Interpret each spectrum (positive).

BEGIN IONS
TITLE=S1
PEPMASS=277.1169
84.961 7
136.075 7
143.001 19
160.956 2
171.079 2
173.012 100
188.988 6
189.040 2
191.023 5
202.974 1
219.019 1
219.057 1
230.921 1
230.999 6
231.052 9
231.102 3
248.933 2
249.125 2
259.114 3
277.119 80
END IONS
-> Tentative formulas, best first: C14H17N2O4+ 0.59. The first would be C14H16N2O4 as [M+H]+. Eluted at 9.1 min.

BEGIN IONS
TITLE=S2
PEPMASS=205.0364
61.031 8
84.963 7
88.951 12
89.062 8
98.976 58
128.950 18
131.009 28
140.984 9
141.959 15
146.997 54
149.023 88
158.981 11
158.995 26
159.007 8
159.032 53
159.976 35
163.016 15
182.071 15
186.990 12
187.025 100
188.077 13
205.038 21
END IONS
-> Losses from the precursor: CH2O2 to 159.032, C2H6O to 158.995. Eluted at 9.1 min.

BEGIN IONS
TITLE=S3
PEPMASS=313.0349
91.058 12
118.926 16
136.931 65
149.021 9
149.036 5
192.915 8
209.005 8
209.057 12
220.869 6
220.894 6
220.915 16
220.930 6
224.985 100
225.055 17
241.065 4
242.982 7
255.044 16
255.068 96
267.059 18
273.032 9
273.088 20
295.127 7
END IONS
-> Reads as inorganic or metal-containing ion. Estimated probability 0.80. Eluted at 9.1 min.

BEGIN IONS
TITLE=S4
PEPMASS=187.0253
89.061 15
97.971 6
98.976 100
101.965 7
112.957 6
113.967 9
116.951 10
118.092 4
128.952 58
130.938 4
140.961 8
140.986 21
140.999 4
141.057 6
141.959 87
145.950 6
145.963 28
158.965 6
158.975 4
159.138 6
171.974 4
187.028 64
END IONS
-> Reads as inorganic or metal-containing ion. Estimated probability 0.80. Eluted at 9.1 min.

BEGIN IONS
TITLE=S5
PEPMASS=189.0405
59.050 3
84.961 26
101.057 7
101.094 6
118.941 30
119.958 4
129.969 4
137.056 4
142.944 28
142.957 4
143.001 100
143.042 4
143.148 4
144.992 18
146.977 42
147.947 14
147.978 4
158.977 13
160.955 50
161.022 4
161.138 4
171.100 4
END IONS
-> Reads as metal adduct ion. Estimated probability 0.62. Eluted at 9.2 min.

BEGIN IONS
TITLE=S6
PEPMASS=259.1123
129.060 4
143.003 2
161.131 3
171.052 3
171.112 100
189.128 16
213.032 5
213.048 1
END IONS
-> Composition C10H20NaO6+; not identified further. This ion alone may not settle the call. Eluted at 9.2 min.

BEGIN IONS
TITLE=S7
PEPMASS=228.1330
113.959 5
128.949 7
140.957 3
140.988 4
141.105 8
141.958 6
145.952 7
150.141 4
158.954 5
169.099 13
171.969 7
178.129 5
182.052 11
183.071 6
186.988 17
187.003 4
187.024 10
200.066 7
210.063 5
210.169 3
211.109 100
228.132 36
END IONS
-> Losses from the precursor: NH3 to 211.109. Tentative formulas, best first: C10H18N3O3+ 0.38. Eluted at 9.3 min.

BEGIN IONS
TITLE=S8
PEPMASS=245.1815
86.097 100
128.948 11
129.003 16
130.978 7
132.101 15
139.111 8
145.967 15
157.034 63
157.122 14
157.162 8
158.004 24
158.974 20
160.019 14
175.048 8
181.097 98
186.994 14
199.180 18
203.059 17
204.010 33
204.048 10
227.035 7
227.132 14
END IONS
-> Losses from the precursor: CH2O2 to 199.180. Small ions: 86.097 C5H12N+. Commonly read as 86.097 (leucine or isoleucine immonium), though other structures fit. Eluted at 9.8 min.

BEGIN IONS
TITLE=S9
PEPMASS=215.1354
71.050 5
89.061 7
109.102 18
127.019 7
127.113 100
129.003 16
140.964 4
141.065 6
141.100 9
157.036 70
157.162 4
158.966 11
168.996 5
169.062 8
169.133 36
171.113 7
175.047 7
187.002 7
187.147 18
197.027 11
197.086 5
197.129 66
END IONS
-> Likely formula C10H18N2O3 ([M+H]+, ion C10H19N2O3+). Estimated probability 0.76. Eluted at 9.8 min.
Fragment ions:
197.129 C10H17N2O2+
171.113 C8H15N2O2+
169.133 C9H17N2O+
141.065 C6H9N2O2+
127.113 C8H15O+
109.102 C8H13+
89.061 C4H9O2+
71.050 C4H7O+

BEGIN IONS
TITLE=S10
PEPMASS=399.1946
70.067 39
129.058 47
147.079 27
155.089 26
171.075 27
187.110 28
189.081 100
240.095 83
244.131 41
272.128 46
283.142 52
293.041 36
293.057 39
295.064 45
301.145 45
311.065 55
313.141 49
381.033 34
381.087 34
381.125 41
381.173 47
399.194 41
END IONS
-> Small ions: 70.067 C4H8N+. Commonly read as 70.067 (proline immonium), though other structures fit. Eluted at 10.1 min.

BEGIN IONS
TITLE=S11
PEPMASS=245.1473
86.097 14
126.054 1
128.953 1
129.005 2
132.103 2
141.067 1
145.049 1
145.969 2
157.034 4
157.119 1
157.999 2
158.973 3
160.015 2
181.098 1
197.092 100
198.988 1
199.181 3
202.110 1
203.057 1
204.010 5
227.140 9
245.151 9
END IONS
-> Tentative formulas, best first: C11H21N2O4+ 0.87. The first would be C11H20N2O4 as [M+H]+. Assuming C11H21N2O4+: fragment formulas: 227.140 C11H19N2O3+, 197.092 C9H13N2O3+, 86.097 C5H12N+. Eluted at 10.1 min.

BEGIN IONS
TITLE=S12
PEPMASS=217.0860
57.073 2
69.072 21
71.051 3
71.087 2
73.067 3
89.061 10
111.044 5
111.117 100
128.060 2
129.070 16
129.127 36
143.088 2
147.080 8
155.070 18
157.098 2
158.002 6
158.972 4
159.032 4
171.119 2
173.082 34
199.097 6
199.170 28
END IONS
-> Small ions: 89.061 C4H9O2+, 69.072 C5H9+. Eluted at 10.2 min.

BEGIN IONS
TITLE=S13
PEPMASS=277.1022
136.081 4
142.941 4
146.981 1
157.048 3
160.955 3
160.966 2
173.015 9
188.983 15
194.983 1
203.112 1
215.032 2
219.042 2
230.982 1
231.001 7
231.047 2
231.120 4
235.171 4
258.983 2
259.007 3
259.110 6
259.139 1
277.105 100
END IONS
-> Ion formula probably C10H22KO6+. This ion alone may not settle the call. Eluted at 10.3 min.

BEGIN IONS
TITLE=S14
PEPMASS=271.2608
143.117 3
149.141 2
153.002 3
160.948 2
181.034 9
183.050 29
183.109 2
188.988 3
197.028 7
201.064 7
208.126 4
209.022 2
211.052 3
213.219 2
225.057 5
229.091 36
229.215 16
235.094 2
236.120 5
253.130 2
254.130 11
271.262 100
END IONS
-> Losses from the precursor: C3H6 to 229.215. Eluted at 10.3 min.

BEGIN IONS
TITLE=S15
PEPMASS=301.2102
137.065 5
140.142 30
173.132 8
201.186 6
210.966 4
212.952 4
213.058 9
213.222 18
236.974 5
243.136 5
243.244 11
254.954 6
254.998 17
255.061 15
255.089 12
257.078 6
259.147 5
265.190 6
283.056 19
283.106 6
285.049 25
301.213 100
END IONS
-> Losses from the precursor: 2 H2O to 265.190. Eluted at 10.3 min.

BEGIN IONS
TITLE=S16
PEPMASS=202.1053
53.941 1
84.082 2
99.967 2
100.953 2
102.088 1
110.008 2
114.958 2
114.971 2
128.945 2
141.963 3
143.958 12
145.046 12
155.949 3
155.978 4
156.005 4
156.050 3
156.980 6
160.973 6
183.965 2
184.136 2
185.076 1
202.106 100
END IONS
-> Unknown. Eluted at 10.4 min.

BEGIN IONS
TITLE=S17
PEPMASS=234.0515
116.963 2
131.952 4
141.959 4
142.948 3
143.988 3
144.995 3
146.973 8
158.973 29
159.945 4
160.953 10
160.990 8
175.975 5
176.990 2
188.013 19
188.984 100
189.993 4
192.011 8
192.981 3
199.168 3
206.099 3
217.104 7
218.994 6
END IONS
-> Probably not a sample metabolite as such: iron adduct ion, FeC8H18O4+. Estimated probability 0.78. Eluted at 10.5 min.

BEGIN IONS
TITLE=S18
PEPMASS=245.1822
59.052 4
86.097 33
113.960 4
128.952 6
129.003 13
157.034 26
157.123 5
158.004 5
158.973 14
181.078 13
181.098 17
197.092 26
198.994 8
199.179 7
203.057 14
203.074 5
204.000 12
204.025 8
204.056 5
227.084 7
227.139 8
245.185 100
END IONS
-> Composition C12H25N2O3+; not identified further. This scan alone may not settle the call. Eluted at 10.5 min.

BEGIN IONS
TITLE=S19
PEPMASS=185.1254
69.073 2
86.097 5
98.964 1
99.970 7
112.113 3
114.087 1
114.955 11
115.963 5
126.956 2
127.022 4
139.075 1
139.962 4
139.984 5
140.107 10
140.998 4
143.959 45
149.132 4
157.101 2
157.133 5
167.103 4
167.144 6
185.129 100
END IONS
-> Losses from the precursor: CO to 157.133, CH3NO to 140.107. Small ions: 112.113 C7H14N+, 86.097 C5H12N+. Eluted at 10.5 min.

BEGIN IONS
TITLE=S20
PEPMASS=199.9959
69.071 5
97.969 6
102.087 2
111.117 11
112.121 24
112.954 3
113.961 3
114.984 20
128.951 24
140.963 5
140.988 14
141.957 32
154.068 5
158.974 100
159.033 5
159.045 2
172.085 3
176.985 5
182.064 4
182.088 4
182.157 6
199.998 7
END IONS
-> Not annotated. Eluted at 10.6 min.

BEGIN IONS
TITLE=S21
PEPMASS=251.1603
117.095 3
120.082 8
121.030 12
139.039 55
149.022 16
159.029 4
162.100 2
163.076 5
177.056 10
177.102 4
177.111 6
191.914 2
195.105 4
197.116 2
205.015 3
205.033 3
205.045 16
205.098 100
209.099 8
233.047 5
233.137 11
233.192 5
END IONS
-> Ion formula probably C15H23O3+. This spectrum alone may not be enough to confirm it. Much of the strong signal is not assigned to this ion. Eluted at 10.6 min.

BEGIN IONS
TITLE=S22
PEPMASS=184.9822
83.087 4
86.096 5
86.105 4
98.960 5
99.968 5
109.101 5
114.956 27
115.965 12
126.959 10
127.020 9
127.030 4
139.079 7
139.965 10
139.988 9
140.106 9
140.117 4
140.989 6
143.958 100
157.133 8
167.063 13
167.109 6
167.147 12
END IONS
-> Reads as inorganic or metal-containing ion. Estimated probability 0.80. Eluted at 10.7 min.

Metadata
Acquired on: TripleTOF 5600
Study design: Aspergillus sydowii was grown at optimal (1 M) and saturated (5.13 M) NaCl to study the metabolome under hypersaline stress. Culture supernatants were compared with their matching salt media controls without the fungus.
Treatment: 1 M NaCl (optimal)
Method: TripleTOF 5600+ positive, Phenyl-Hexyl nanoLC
Run type: medium control
Material: culture medium
Dataset: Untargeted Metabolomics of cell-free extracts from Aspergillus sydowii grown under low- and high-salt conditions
